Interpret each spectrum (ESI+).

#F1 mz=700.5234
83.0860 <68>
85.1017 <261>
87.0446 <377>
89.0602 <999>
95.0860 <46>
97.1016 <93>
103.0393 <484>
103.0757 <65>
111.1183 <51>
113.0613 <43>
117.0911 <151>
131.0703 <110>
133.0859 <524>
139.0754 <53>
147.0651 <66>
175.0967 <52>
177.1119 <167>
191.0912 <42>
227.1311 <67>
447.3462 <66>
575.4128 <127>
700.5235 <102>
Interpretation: Small ions: 133.0859 C6H13O3+, 131.0703 C6H11O3+, 117.0911 C6H13O2+, 103.0757 C5H11O2+, 103.0393 C4H7O3+, 97.1016 C7H13+, 89.0602 C4H9O2+, 87.0446 C4H7O2+, 85.1017 C6H13+, 83.0860 C6H11+. Commonly read as 133.0859 (polyethylene glycol unit), 89.0602 (polyethylene glycol unit), though other structures fit. Elutes at 350 s.

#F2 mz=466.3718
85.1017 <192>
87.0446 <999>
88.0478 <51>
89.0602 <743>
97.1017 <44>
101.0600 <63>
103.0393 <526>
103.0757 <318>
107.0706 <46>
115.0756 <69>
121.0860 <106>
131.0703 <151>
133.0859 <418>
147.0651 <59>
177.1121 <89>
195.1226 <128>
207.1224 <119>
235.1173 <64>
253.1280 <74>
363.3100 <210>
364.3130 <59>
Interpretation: Tentative composition C24H52NO7+. Confidence 0.52. Elutes at 345 s.
Peaks: 85.1017 = C6H13+; 87.0446 = C4H7O2+; 97.1017 = C7H13+; 101.0600 = C5H9O2+; 103.0393 = C4H7O3+; 103.0757 = C5H11O2+; 107.0706 = C4H11O3+; 115.0756 = C6H11O2+; 121.0860 = C5H13O3+; 131.0703 = C6H11O3+; 147.0651 = C6H11O4+; 195.1226 = C8H19O5+; 207.1224 = C9H19O5+; 235.1173 = C10H19O6+; 253.1280 = C10H21O7+; 363.3100 = C20H43O5+ (loss of C4H9NO2)
Structure candidates for C24H48O7 [M+NH4]+, most likely first: CCCCCCCCCCCCCCOCCOCCOCCOCCOCC(=O)O: 0.31; not listed: 0.69

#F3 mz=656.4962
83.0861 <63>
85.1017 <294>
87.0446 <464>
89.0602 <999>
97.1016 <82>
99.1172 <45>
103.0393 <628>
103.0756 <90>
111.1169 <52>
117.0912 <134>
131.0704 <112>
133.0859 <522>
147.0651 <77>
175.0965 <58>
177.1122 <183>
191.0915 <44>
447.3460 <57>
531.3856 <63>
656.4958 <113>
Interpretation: Tentatively CCCCCCCCCCCCCCCOCCOCCOCCOCCOCCOCCOCCOCCOCC(=O)O or a related isomer (C33H66O11, [M+NH4]+). Class: Carboxylic acids and derivatives. Confidence 0.51. Elutes at 350 s.
Peaks: 83.0861 = C6H11+; 85.1017 = C6H13+; 87.0446 = C4H7O2+; 89.0602 = C4H9O2+; 97.1016 = C7H13+; 99.1172 = C7H15+; 103.0393 = C4H7O3+; 103.0756 = C5H11O2+; 111.1169 = C8H15+; 117.0912 = C6H13O2+; 131.0704 = C6H11O3+; 133.0859 = C6H13O3+; 147.0651 = C6H11O4+; 175.0965 = C8H15O4+; 177.1122 = C8H17O4+; 191.0915 = C8H15O5+; 656.4958 = precursor
Structure candidates for C33H66O11 [M+NH4]+, most likely first: CCCCCCCCCCCCCCCOCCOCCOCCOCCOCCOCCOCCOCCOCC(=O)O: 0.35; not listed: 0.65

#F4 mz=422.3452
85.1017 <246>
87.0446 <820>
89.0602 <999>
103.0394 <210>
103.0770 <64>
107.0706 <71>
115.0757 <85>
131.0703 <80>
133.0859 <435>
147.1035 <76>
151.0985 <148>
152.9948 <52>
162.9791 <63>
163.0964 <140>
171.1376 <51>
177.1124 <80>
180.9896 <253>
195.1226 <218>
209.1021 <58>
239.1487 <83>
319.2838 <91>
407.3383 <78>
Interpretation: Ion C22H48NO6+, likely [M+NH4]+ of C22H44O6; structure open. A better scan would help confirm this. Confidence 0.76. Elutes at 347 s.
Peaks: 85.1017 = C6H13+; 87.0446 = C4H7O2+; 103.0394 = C4H7O3+; 107.0706 = C4H11O3+; 115.0757 = C6H11O2+; 131.0703 = C6H11O3+; 151.0985 = C9H13NO+•; 163.0964 = C7H15O4+; 171.1376 = C10H19O2+; 195.1226 = C8H19O5+; 209.1021 = C8H17O6+; 239.1487 = C10H23O6+ (loss of C12H25N); 319.2838 = C18H39O4+ (loss of C4H9NO2)

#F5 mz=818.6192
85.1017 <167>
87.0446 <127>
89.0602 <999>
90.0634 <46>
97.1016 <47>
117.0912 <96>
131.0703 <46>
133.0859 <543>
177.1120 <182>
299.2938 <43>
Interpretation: Tentatively CCCCCCCCCCCCCCCOCCOCCOCCOCCOCCOCCOCCOCCOCCOCCOCCOCCOCCO or a related isomer (C41H84O14, [M+NH4]+). Confidence 0.50. Elutes at 350 s.
Peaks: 85.1017 = C6H13+; 87.0446 = C4H7O2+; 89.0602 = C4H9O2+; 97.1016 = C7H13+; 117.0912 = C6H13O2+; 131.0703 = C6H11O3+; 133.0859 = C6H13O3+; 177.1120 = C8H17O4+; 299.2938 = C19H39O2+
Structure candidates for C41H84O14 [M+NH4]+, most likely first: CCCCCCCCCCCCCCCOCCOCCOCCOCCOCCOCCOCCOCCOCCOCCOCCOCCOCCO: 0.50; not listed: 0.50

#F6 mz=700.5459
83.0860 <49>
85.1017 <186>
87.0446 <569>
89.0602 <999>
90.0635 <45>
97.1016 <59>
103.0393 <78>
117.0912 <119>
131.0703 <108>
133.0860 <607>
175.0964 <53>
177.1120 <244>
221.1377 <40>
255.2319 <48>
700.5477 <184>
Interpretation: Small ions: 133.0860 C6H13O3+, 131.0703 C6H11O3+, 117.0912 C6H13O2+, 103.0393 C4H7O3+, 97.1016 C7H13+, 89.0602 C4H9O2+, 87.0446 C4H7O2+, 85.1017 C6H13+. Commonly read as 133.0860 (polyethylene glycol unit), 89.0602 (polyethylene glycol unit), though other structures fit. Formula candidates: C38H74N3O8+ 0.09. Elutes at 346 s.

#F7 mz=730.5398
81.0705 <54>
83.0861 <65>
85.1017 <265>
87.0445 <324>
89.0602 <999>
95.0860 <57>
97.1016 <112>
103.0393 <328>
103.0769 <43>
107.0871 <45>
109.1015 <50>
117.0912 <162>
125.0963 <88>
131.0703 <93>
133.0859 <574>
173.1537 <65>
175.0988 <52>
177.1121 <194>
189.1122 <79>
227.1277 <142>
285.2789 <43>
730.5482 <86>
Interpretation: Small ions: 173.1537 C10H21O2+, 133.0859 C6H13O3+, 131.0703 C6H11O3+, 125.0963 C8H13O+, 117.0912 C6H13O2+, 109.1015 C8H13+, 103.0393 C4H7O3+, 97.1016 C7H13+, 95.0860 C7H11+, 89.0602 C4H9O2+, 87.0445 C4H7O2+, 85.1017 C6H13+, 83.0861 C6H11+, 81.0705 C6H9+. Commonly read as 133.0859 (polyethylene glycol unit), 89.0602 (polyethylene glycol unit), though other structures fit. Formula candidates: C40H77NO8P+ 0.10. Elutes at 345 s.

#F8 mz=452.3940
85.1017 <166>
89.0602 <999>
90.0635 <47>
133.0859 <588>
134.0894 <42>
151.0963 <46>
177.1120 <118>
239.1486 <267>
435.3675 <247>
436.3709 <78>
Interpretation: Tentatively CCCCCCCCCCCCCCOCCOCCOCCOCCOCCO or a related isomer (C24H50O6, [M+NH4]+). Confidence 0.55. Elutes at 348 s.
Peaks: 85.1017 = C6H13+; 151.0963 = C6H15O4+; 239.1486 = C10H23O6+; 435.3675 = C24H51O6+ (loss of NH3)
Structure candidates for C24H50O6 [M+NH4]+, most likely first: CCCCCCCCCCCCCCOCCOCCOCCOCCOCCO: 0.55; not listed: 0.45

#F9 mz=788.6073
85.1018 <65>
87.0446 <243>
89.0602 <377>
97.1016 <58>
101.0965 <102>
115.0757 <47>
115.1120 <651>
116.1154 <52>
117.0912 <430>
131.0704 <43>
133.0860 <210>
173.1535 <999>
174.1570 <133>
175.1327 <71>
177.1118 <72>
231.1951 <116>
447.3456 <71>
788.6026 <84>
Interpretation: Ion C40H86NO13+, likely [M+NH4]+ of C40H82O13; structure open. A better scan would help confirm this. Confidence 0.85. Elutes at 345 s.
Peaks: 85.1018 = C6H13+; 87.0446 = C4H7O2+; 89.0602 = C4H9O2+; 97.1016 = C7H13+; 101.0965 = C6H13O+; 115.0757 = C6H11O2+; 115.1120 = C7H15O+; 117.0912 = C6H13O2+; 131.0704 = C6H11O3+; 133.0860 = C6H13O3+; 173.1535 = C10H21O2+; 175.1327 = C9H19O3+; 177.1118 = C8H17O4+; 231.1951 = C13H27O3+; 788.6026 = precursor
Structure candidates for C40H82O13 [M+NH4]+, most likely first: CCCCCCCCCCCCCCCCOCCOCCOCCOCCOCCOCCOCCOCCOCCOCCOCCOCCO: 0.31; CCCCCCCCC(CCCCCC)COCCOCCOCCOCCOCCOCCOCCOCCOCCOCCOCCOCCO: 0.04; CCCCCCCCCCCCC(CC)COCCOCCOCCOCCOCCOCCOCCOCCOCCOCCOCCOCCO: 0.03; not listed: 0.62

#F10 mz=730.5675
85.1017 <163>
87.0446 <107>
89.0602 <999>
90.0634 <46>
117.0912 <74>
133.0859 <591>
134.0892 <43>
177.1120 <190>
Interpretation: Tentatively CCCCCCCCCCCCCCCOCCOCCOCCOCCOCCOCCOCCOCCOCCOCCOCCO or a related isomer (C37H76O12, [M+NH4]+). Confidence 0.52. Elutes at 349 s.
Peaks: 85.1017 = C6H13+; 87.0446 = C4H7O2+; 89.0602 = C4H9O2+; 117.0912 = C6H13O2+; 133.0859 = C6H13O3+; 177.1120 = C8H17O4+
Structure candidates for C37H76O12 [M+NH4]+, most likely first: CCCCCCCCCCCCCCCOCCOCCOCCOCCOCCOCCOCCOCCOCCOCCOCCO: 0.41; not listed: 0.59

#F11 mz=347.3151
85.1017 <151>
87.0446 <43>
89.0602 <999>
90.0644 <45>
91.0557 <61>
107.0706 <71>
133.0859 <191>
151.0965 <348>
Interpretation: Likely 2-[2-(2-tetradecoxyethoxy)ethoxy]ethanol, CCCCCCCCCCCCCCOCCOCCOCCO or a close isomer (C20H42O4, [M+H]+). Confidence 0.72. Elutes at 350 s.
Peaks: 85.1017 = C6H13+; 87.0446 = C4H7O2+; 107.0706 = C4H11O3+; 151.0965 = C6H15O4+ (loss of C14H28)
Structure candidates for C20H42O4 [M+H]+, most likely first: 2-[2-(2-tetradecoxyethoxy)ethoxy]ethanol, CCCCCCCCCCCCCCOCCOCCOCCO: 0.72; not listed: 0.28

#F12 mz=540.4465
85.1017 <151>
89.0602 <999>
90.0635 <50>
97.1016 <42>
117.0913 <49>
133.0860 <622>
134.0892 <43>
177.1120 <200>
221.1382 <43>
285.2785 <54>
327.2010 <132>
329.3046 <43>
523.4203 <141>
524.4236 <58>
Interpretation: Tentatively CCCCCCCCCCCCCCOCCOCCOCCOCCOCCOCCOCCO or a related isomer (C28H58O8, [M+NH4]+). Confidence 0.53. Elutes at 347 s.
Peaks: 85.1017 = C6H13+; 97.1016 = C7H13+; 117.0913 = C6H13O2+; 285.2785 = C18H37O2+; 327.2010 = C14H31O8+; 523.4203 = C28H59O8+ (loss of NH3)
Structure candidates for C28H58O8 [M+NH4]+, most likely first: CCCCCCCCCCCCCCOCCOCCOCCOCCOCCOCCOCCO: 0.53; not listed: 0.47

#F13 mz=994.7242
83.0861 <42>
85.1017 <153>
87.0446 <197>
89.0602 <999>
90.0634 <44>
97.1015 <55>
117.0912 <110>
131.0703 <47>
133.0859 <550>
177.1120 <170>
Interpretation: Ion C49H104NO18+, likely [M+NH4]+ of C49H100O18; structure open. Confidence 0.82. Elutes at 349 s.
Peaks: 83.0861 = C6H11+; 85.1017 = C6H13+; 87.0446 = C4H7O2+; 89.0602 = C4H9O2+; 97.1015 = C7H13+; 117.0912 = C6H13O2+; 131.0703 = C6H11O3+; 133.0859 = C6H13O3+; 177.1120 = C8H17O4+
Structure candidates for C49H100O18 [M+NH4]+, most likely first: CCCCCCCCCCCCCCCOCCOCCOCCOCCOCCOCCOCCOCCOCCOCCOCCOCCOCCOCCOCCOCCOCCO: 0.44; not listed: 0.56

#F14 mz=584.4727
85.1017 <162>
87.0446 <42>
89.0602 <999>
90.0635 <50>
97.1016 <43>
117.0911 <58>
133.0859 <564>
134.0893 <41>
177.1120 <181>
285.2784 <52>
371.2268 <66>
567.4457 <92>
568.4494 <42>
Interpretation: Tentatively CCCCCCCCOCCOCCOCCOCCOCCOCCOCCOCCOCCCCCC or a related isomer (C30H62O9, [M+NH4]+). A better scan would help confirm this. Confidence 0.51. Elutes at 346 s.
Peaks: 85.1017 = C6H13+; 87.0446 = C4H7O2+; 89.0602 = C4H9O2+; 97.1016 = C7H13+; 117.0911 = C6H13O2+; 133.0859 = C6H13O3+; 177.1120 = C8H17O4+; 285.2784 = C18H37O2+; 371.2268 = C16H35O9+; 567.4457 = C30H63O9+ (loss of NH3)

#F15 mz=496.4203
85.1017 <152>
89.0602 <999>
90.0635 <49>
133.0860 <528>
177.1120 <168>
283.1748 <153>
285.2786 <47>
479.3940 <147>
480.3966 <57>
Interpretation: Ion C26H58NO7+, likely [M+NH4]+ of C26H54O7; structure open. Confidence 0.88. Elutes at 347 s.
Peaks: 85.1017 = C6H13+; 283.1748 = C12H27O7+; 479.3940 = C26H55O7+ (loss of NH3)
Structure candidates for C26H54O7 [M+NH4]+, most likely first: 3,6,9,12,15,18-Hexaoxadotriacontan-1-ol, CCCCCCCCCCCCCCOCCOCCOCCOCCOCCOCCO: 0.30; CCCCCCCCCCCCC(C)OCCOCCOCCOCCOCCOCCO (in silico): 0.07; not listed: 0.63

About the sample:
Listed for the study as a whole: Homo sapiens, environmental samples
Mass spectrometer: Orbitrap (Q-Exactive)
Study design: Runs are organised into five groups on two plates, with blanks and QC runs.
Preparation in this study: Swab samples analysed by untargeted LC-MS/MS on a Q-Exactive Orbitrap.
Material: swab
